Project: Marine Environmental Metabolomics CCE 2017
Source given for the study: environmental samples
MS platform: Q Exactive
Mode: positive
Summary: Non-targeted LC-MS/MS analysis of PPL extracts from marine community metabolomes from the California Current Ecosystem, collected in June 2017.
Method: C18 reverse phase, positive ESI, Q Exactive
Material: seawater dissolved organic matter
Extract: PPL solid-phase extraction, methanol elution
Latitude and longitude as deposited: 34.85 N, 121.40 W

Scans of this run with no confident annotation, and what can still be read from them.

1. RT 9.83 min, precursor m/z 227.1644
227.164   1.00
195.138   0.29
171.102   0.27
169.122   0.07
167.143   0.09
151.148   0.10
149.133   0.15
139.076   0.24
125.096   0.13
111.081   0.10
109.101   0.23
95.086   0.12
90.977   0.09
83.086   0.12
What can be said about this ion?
Low-mass fragments fit 171.102 C9H15O3+, 167.143 C11H19O+, 151.148 C11H19+, 149.133 C11H17+, 125.096 C8H13O+, 111.081 C7H11O+, 109.101 C8H13+, 95.086 C7H11+, 83.086 C6H11+.

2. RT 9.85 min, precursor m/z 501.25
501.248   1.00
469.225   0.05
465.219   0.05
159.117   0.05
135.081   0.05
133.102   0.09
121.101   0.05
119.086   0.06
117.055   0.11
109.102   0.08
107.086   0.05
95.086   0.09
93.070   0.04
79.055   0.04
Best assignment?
Low-mass fragments fit 159.117 C12H15+, 135.081 C9H11O+, 133.102 C10H13+, 121.101 C9H13+, 119.086 C9H11+, 117.055 C5H9O3+, 109.102 C8H13+, 107.086 C8H11+, 95.086 C7H11+, 93.070 C7H9+, 79.055 C6H7+.

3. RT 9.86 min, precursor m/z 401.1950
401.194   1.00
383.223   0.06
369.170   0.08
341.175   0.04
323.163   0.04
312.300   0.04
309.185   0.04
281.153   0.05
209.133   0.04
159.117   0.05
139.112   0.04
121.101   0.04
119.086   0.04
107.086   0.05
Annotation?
Low-mass fragments fit 159.117 C12H15+, 121.101 C9H13+, 119.086 C9H11+, 107.086 C8H11+.

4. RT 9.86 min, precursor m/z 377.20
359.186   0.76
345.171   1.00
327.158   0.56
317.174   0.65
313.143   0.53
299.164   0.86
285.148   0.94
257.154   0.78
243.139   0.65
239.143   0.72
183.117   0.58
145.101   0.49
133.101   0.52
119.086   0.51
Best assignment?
Low-mass fragments fit 145.101 C11H13+, 133.101 C10H13+, 119.086 C9H11+.

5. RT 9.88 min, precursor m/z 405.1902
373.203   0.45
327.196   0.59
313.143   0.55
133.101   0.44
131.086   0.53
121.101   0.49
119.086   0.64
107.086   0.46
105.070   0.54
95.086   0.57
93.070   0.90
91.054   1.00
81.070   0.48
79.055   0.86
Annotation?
Low-mass fragments fit 133.101 C10H13+, 131.086 C10H11+, 121.101 C9H13+, 119.086 C9H11+, 107.086 C8H11+, 105.070 C8H9+, 95.086 C7H11+, 93.070 C7H9+, 91.054 C7H7+, 81.070 C6H9+, 79.055 C6H7+. Possible markers: 91.054 (benzyl or tropylium).

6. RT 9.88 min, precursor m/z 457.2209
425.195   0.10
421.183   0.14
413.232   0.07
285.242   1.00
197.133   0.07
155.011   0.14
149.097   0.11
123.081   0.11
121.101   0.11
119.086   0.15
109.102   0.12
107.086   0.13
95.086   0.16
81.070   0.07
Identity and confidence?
Low-mass fragments fit 149.097 C10H13O+, 123.081 C8H11O+, 121.101 C9H13+, 119.086 C9H11+, 109.102 C8H13+, 107.086 C8H11+, 95.086 C7H11+, 81.070 C6H9+.

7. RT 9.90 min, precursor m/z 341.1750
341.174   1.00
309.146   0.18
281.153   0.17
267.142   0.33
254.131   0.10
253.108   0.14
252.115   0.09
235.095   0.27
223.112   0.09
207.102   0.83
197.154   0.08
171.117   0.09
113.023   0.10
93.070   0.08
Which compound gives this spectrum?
Low-mass fragments fit 171.117 C13H15+, 113.023 C5H5O3+, 93.070 C7H9+.

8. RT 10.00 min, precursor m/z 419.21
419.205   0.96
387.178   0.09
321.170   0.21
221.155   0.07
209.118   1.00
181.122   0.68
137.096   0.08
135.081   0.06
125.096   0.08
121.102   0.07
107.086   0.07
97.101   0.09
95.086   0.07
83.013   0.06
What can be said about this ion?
Low-mass fragments fit 135.081 C9H11O+, 125.096 C8H13O+, 121.102 C9H13+, 107.086 C8H11+, 97.101 C7H13+, 95.086 C7H11+, 83.013 C4H3O2+.

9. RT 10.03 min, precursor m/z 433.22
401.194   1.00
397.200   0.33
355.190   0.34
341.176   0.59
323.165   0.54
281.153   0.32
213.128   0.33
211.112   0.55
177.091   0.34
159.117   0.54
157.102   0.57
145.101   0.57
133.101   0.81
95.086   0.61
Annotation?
Low-mass fragments fit 159.117 C12H15+, 145.101 C11H13+, 133.101 C10H13+, 95.086 C7H11+.

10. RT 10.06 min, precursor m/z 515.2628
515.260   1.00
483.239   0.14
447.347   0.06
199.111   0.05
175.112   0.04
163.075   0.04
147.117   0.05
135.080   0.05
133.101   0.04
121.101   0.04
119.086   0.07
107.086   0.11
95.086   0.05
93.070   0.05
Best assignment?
Low-mass fragments fit 147.117 C11H15+, 133.101 C10H13+, 121.101 C9H13+, 119.086 C9H11+, 107.086 C8H11+, 95.086 C7H11+, 93.070 C7H9+.

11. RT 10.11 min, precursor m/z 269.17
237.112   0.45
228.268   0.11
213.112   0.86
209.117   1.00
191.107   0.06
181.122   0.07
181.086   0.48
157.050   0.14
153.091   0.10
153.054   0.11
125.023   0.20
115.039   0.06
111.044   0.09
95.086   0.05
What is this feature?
Low-mass fragments fit 95.086 C7H11+.

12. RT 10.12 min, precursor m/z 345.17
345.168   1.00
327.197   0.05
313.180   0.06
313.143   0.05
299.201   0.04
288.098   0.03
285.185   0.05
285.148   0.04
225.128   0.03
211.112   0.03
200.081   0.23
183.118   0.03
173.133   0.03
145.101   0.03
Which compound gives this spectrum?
Low-mass fragments fit 173.133 C13H17+, 145.101 C11H13+.

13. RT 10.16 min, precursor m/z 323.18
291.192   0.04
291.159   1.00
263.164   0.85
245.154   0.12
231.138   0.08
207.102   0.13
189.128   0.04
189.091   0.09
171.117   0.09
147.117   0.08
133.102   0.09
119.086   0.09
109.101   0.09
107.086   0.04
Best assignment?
Low-mass fragments fit 171.117 C13H15+, 147.117 C11H15+, 133.102 C10H13+, 119.086 C9H11+, 109.101 C8H13+.

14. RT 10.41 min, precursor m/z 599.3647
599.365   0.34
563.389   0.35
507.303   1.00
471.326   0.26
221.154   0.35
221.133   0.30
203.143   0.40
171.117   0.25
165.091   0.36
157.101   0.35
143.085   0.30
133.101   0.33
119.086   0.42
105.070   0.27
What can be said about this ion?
Low-mass fragments fit 171.117 C13H15+, 143.085 C11H11+, 133.101 C10H13+, 119.086 C9H11+, 105.070 C8H9+.

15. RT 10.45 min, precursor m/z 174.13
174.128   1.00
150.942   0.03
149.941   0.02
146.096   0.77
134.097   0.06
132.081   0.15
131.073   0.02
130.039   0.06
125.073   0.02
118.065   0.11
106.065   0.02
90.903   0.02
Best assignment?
Low-mass fragments fit 132.081 C9H10N+.

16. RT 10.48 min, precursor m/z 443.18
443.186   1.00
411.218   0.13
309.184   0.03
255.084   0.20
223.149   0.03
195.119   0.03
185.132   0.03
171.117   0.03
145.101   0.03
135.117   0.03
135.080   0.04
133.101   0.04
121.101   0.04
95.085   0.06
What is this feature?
Low-mass fragments fit 171.117 C13H15+, 145.101 C11H13+, 135.117 C10H15+, 133.101 C10H13+, 121.101 C9H13+, 95.085 C7H11+.

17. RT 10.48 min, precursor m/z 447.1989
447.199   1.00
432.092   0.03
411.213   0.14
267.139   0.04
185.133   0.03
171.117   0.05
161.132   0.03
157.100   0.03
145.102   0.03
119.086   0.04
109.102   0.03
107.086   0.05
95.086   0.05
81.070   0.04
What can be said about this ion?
Low-mass fragments fit 171.117 C13H15+, 161.132 C12H17+, 145.102 C11H13+, 119.086 C9H11+, 109.102 C8H13+, 107.086 C8H11+, 95.086 C7H11+, 81.070 C6H9+.

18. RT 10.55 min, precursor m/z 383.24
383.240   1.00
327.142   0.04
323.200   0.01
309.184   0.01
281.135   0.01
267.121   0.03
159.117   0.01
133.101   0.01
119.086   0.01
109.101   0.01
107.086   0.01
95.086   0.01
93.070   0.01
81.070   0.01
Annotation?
Low-mass fragments fit 159.117 C12H15+, 133.101 C10H13+, 119.086 C9H11+, 109.101 C8H13+, 107.086 C8H11+, 95.086 C7H11+, 93.070 C7H9+, 81.070 C6H9+.

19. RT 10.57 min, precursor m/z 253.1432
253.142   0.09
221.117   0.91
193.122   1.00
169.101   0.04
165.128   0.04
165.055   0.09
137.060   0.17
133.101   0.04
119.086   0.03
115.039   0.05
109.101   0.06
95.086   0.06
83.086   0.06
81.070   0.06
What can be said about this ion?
Low-mass fragments fit 109.101 C8H13+, 95.086 C7H11+, 83.086 C6H11+, 81.070 C6H9+.

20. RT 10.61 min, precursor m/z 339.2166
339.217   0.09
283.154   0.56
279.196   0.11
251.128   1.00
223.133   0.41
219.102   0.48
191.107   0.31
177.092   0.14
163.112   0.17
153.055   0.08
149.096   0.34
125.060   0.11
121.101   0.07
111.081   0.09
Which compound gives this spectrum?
Low-mass fragments fit 163.112 C11H15O+, 149.096 C10H13O+, 121.101 C9H13+, 111.081 C7H11O+.

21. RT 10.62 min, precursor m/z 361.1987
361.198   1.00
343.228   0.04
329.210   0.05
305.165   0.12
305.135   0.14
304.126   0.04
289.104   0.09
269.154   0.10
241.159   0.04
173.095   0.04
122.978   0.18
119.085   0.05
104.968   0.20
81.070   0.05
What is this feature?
Low-mass fragments fit 119.085 C9H11+, 81.070 C6H9+.

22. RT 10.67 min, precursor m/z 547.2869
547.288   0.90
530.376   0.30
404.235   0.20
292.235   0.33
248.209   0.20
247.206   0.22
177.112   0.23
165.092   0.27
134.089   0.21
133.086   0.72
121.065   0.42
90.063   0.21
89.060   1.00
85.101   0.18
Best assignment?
Low-mass fragments fit 133.086 C6H13O3+, 121.065 C8H9O+, 89.060 C4H9O2+, 85.101 C6H13+. Possible markers: 133.086 (polyethylene glycol unit), 89.060 (polyethylene glycol unit).

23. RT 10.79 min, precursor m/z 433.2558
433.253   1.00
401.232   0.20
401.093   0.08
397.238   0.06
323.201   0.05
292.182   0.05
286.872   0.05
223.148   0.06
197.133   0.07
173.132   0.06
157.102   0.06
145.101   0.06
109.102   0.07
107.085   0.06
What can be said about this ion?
Low-mass fragments fit 173.132 C13H17+, 145.101 C11H13+, 109.102 C8H13+, 107.085 C8H11+.

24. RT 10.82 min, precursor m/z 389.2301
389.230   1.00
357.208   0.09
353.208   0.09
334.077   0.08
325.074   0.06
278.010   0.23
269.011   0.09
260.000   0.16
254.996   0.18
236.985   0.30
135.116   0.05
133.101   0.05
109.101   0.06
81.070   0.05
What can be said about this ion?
Low-mass fragments fit 135.116 C10H15+, 133.101 C10H13+, 109.101 C8H13+, 81.070 C6H9+.

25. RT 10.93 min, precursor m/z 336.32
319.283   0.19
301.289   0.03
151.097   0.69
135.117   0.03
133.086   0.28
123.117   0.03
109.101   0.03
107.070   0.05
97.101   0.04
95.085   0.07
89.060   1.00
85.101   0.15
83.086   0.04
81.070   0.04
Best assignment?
Low-mass fragments fit 133.086 C6H13O3+, 95.085 C7H11+, 89.060 C4H9O2+, 85.101 C6H13+. Possible markers: 133.086 (polyethylene glycol unit), 89.060 (polyethylene glycol unit).

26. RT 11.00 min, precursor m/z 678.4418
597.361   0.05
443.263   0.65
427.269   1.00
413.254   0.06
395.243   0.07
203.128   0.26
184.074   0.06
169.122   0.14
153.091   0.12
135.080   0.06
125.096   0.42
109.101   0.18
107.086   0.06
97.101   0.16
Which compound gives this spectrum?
Low-mass fragments fit 109.101 C8H13+, 107.086 C8H11+, 97.101 C7H13+.

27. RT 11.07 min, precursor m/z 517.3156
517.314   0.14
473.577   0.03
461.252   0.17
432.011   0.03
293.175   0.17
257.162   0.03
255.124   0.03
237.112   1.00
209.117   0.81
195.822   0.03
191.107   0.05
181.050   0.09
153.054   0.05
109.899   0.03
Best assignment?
Unassigned.

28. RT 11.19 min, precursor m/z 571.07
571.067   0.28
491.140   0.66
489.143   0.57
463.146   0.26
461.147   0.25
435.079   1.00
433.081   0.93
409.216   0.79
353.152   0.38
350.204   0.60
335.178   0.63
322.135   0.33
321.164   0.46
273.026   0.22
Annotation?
Not annotated.

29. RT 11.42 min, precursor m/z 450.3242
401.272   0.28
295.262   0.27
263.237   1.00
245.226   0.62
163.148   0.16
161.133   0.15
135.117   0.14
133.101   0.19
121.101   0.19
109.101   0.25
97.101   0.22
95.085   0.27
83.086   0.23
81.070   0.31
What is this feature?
Low-mass fragments fit 163.148 C12H19+, 161.133 C12H17+, 135.117 C10H15+, 133.101 C10H13+, 121.101 C9H13+, 109.101 C8H13+, 97.101 C7H13+, 95.085 C7H11+, 83.086 C6H11+, 81.070 C6H9+.
